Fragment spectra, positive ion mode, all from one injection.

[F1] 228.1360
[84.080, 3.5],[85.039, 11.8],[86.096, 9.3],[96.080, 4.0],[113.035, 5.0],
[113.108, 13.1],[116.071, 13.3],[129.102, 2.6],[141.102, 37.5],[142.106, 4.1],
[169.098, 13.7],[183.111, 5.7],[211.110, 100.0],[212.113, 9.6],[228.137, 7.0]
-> Ion C10H18N3O3+, likely [M+H]+ of C10H17N3O3; structure open. Retention 49 s.

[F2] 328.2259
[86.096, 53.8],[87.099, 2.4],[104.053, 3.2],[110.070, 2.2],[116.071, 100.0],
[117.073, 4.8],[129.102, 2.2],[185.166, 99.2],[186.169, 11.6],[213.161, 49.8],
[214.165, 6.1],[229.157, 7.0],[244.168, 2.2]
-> Tentatively Ile-Val-Pro, CCC(C)C(N)C(=O)NC(C(=O)N1CCCC1C(=O)O)C(C)C or a related isomer (C16H29N3O4, [M+H]+). Likely class: Carboxylic acids and derivatives. Estimated probability 0.52. Retention 50 s.
Peak assignments: m/z 86.096 C5H12N+ | m/z 116.071 C5H10NO2+ | m/z 185.166 C10H21N2O+ | m/z 213.161 C11H21N2O2+
Structure candidates for C16H29N3O4 [M+H]+, most likely first: Val-Leu-Pro, CC(C)CC(NC(=O)C(N)C(C)C)C(=O)N1CCCC1C(=O)O (0.29) | Val-Ile-Pro, CCC(C)C(NC(=O)C(N)C(C)C)C(=O)N1CCCC1C(=O)O (0.14) | Ile-Val-Pro, CCC(C)C(N)C(=O)NC(C(=O)N1CCCC1C(=O)O)C(C)C (0.06) | Leu-Val-Pro, CC(C)CC(N)C(=O)NC(C(=O)N1CCCC1C(=O)O)C(C)C (0.05) | other (0.46)

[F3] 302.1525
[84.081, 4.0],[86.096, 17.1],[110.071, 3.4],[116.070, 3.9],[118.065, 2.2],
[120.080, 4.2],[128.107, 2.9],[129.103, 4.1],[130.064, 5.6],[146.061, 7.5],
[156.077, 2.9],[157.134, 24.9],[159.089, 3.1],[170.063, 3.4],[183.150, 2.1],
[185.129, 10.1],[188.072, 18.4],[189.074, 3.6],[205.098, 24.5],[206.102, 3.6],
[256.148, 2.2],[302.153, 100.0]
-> Tentative formulas, best first: C13H24N3O3S+ (score 0.57, explains 96%); C16H20N3O3+ (score 0.10, explains 86%). If right, neutral C13H23N3O3S, [M+H]+. If C13H24N3O3S+: main product ions: 256.148 C12H22N3OS+, 188.072 C8H14NO2S+, 185.129 C9H17N2O2+, 183.150 C10H19N2O+, 170.063 C8H12NOS+, 157.134 C8H17N2O+, 156.077 C6H10N3O2+, 146.061 C9H8NO+, 130.064 C9H8N+, 129.103 C6H13N2O+, 128.107 C7H14NO+, 120.080 C8H10N+, 118.065 C8H8N+, 116.070 C5H10NO2+, 110.071 C5H8N3+, 86.096 C5H12N+, 84.081 C5H10N+. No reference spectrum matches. Retention 51 s.

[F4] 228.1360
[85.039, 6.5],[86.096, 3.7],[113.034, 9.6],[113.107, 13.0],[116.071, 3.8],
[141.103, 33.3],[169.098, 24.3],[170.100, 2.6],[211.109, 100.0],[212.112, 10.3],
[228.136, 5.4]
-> Ion C10H18N3O3+, likely [M+H]+ of C10H17N3O3; structure open. Estimated probability 0.89. Retention 52 s.
Peak assignments: m/z 85.039 C3H5N2O+ | m/z 113.034 C4H5N2O2+ | m/z 113.107 C6H13N2+ | m/z 141.103 C7H13N2O+ (loss of C3H5NO2) | m/z 169.098 C8H13N2O2+ (loss of C2H5NO) | m/z 211.109 C10H15N2O3+ (loss of NH3) | m/z 228.136 C10H18N3O3+ precursor
Structure candidates for C10H17N3O3 [M+H]+, most likely first: Cordycedipeptide A, CCC(C)C1NC(=O)C(CC(N)=O)NC1=O (0.39) | CC(C)CC1NC(=O)C(CC(N)=O)NC1=O (0.20) | other (0.41)

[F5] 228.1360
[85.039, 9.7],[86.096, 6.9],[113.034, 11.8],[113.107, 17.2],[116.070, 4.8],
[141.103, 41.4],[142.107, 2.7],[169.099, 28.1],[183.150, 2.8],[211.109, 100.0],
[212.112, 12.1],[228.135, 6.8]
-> Ion C10H18N3O3+, likely [M+H]+ of C10H17N3O3; structure open. Estimated probability 0.89. Retention 52 s.
Peak assignments: m/z 85.039 C3H5N2O+ | m/z 86.096 C5H12N+ | m/z 113.034 C4H5N2O2+ | m/z 113.107 C6H13N2+ | m/z 116.070 C5H10NO2+ | m/z 141.103 C7H13N2O+ (loss of C3H5NO2) | m/z 211.109 C10H15N2O3+ (loss of NH3) | m/z 228.135 C10H18N3O3+ precursor
Structure candidates for C10H17N3O3 [M+H]+, most likely first: Cordycedipeptide A, CCC(C)C1NC(=O)C(CC(N)=O)NC1=O (0.39) | CC(C)CC1NC(=O)C(CC(N)=O)NC1=O (0.20) | other (0.41)

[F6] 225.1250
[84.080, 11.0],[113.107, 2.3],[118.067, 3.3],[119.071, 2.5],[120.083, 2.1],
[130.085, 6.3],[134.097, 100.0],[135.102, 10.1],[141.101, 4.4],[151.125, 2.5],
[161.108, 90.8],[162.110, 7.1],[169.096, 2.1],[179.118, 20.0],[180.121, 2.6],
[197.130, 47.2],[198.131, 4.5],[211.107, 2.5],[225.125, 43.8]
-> Tentative composition C11H17N2O3+. This scan alone may not settle the call. Estimated probability 0.89. Retention 53 s.
Peak assignments: m/z 84.080 C5H10N+ | m/z 130.085 C6H12NO2+ (loss of C5H5NO) | m/z 134.097 C9H12N+ (loss of C2H5NO3) | m/z 141.101 C7H13N2O+ (loss of C4H4O2) | m/z 161.108 C10H13N2+ (loss of CH2O2 + H2O) | m/z 179.118 C10H15N2O+ (loss of CH2O2) | m/z 197.130 C10H17N2O2+ (loss of CO) | m/z 225.125 C11H17N2O3+ precursor

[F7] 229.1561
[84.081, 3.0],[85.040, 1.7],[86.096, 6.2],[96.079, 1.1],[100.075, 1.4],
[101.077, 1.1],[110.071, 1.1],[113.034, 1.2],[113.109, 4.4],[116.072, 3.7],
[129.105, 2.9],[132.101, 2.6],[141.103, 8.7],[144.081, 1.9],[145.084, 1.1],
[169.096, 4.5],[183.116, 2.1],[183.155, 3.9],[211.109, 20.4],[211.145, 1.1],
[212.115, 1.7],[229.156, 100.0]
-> Ion C11H21N2O3+, likely [M+H]+ of C11H20N2O3; structure open. Retention 55 s.

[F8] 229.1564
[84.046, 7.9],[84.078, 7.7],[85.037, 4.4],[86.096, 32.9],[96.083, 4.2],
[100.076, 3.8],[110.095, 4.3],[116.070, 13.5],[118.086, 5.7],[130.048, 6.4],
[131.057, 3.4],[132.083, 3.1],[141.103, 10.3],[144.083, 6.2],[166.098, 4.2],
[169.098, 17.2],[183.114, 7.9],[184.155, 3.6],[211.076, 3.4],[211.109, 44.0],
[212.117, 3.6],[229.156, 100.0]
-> Ion C11H21N2O3+, likely [M+H]+ of C11H20N2O3; structure open. This scan alone may not settle the call. Estimated probability 0.90. Retention 56 s.
Peak assignments: m/z 86.096 C5H12N+ | m/z 100.076 C5H10NO+ | m/z 110.095 C7H12N+ | m/z 116.070 C5H10NO2+ | m/z 118.086 C5H12NO2+ | m/z 141.103 C7H13N2O+ (loss of C4H8O2) | m/z 169.098 C8H13N2O2+ (loss of C3H8O) | m/z 183.114 C9H15N2O2+ (loss of C2H6O) | m/z 229.156 C11H21N2O3+ precursor

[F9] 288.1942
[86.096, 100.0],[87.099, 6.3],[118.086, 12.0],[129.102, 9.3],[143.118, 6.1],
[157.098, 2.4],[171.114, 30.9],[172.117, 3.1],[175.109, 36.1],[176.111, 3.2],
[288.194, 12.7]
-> Tentatively Ile-Gly-Val, CCC(C)C(N)C(=O)NCC(=O)NC(C(=O)O)C(C)C or a related isomer (C13H25N3O4, [M+H]+). Estimated probability 0.56. Retention 57 s.
Peak assignments: m/z 86.096 C5H12N+ | m/z 118.086 C5H12NO2+ | m/z 129.102 C6H13N2O+ | m/z 143.118 C7H15N2O+ | m/z 171.114 C8H15N2O2+ | m/z 175.109 C7H15N2O3+ | m/z 288.194 C13H26N3O4+ precursor
Structure candidates for C13H25N3O4 [M+H]+, most likely first: Ile-Gly-Val, CCC(C)C(N)C(=O)NCC(=O)NC(C(=O)O)C(C)C (0.56) | Leu-Gly-Val, CC(C)CC(N)C(=O)NCC(=O)NC(C(=O)O)C(C)C (0.06) | other (0.38)

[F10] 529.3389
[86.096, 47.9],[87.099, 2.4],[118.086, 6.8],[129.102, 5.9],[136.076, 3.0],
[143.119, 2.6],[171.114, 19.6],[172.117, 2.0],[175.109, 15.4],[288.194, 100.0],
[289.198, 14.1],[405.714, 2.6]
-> By mass alone: 118.086 C5H12NO2+, 86.096 C5H12N+. Formula: undetermined. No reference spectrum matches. Retention 59 s.

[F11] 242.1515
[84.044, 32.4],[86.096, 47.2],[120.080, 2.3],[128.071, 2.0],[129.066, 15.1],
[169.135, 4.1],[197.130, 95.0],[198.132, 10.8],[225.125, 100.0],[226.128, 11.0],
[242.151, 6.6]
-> Tentatively CC(C)CC1NC(=O)C(CCC(N)=O)NC1=O or a related isomer (C11H19N3O3, [M+H]+). Estimated probability 0.63. Retention 59 s.
Peak assignments: m/z 84.044 C4H6NO+ | m/z 86.096 C5H12N+ | m/z 129.066 C5H9N2O2+ | m/z 225.125 C11H17N2O3+ (loss of NH3) | m/z 242.151 C11H20N3O3+ precursor
Structure candidates for C11H19N3O3 [M+H]+, most likely first: CC(C)CC1NC(=O)C(CCC(N)=O)NC1=O (0.63) | 3-(5-butan-2-yl-3,6-dioxopiperazin-2-yl)propanamide, CCC(C)C1NC(=O)C(CCC(N)=O)NC1=O (in silico) (0.03) | other (0.34)

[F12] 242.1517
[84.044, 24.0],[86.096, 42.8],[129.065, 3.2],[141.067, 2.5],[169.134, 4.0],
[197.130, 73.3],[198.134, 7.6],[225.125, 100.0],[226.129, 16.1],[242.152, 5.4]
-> The ion is C11H20N3O3+. Estimated probability 1.00. Retention 61 s.
Peak assignments: m/z 84.044 C4H6NO+ | m/z 86.096 C5H12N+ | m/z 197.130 C10H17N2O2+ (loss of CH3NO) | m/z 242.152 C11H20N3O3+ precursor

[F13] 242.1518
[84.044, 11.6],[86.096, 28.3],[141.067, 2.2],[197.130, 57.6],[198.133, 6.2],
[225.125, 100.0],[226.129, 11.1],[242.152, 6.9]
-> Tentatively CC(C)CC1NC(=O)C(CCC(N)=O)NC1=O or a related isomer (C11H19N3O3, [M+H]+). Estimated probability 0.63. Retention 62 s.
Peak assignments: m/z 84.044 C4H6NO+ | m/z 86.096 C5H12N+ | m/z 197.130 C10H17N2O2+ (loss of CH3NO) | m/z 225.125 C11H17N2O3+ (loss of NH3) | m/z 242.152 C11H20N3O3+ precursor
Structure candidates for C11H19N3O3 [M+H]+, most likely first: CC(C)CC1NC(=O)C(CCC(N)=O)NC1=O (0.63) | 3-(5-butan-2-yl-3,6-dioxopiperazin-2-yl)propanamide, CCC(C)C1NC(=O)C(CCC(N)=O)NC1=O (in silico) (0.03) | other (0.34)

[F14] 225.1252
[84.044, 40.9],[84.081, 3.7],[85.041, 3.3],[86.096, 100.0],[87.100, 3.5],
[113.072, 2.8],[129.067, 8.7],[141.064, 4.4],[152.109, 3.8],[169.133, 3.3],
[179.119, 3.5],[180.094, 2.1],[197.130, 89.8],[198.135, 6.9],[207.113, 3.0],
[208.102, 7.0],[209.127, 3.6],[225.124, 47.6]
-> Ion C11H17N2O3+, likely [M+H]+ of C11H16N2O3; structure open. Likely class: Carboxylic acids and derivatives. This scan alone may not settle the call. Estimated probability 0.74. Retention 62 s.
Peak assignments: m/z 84.044 C4H6NO+ | m/z 86.096 C5H12N+ | m/z 141.064 C6H9N2O2+ (loss of C5H8O) | m/z 225.124 C11H17N2O3+ precursor

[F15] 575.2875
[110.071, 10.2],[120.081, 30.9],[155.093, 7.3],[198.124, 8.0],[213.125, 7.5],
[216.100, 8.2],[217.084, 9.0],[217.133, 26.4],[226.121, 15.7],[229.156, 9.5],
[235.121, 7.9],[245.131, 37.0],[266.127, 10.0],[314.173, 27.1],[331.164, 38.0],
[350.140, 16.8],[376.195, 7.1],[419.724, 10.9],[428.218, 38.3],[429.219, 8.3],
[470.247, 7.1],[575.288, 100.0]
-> By mass alone: 120.081 C8H10N+. Formula: undetermined. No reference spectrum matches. Retention 64 s.

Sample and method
Source given for the study: Escherichia coli
Instrument: maXis 4G
Preparation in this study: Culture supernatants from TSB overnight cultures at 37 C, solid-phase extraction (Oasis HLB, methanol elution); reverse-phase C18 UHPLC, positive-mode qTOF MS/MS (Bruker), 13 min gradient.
Material: culture supernatant
Extract: solid-phase extraction, methanol eluate
Medium: tryptic soy broth
Data set: AMG Bloom Attack
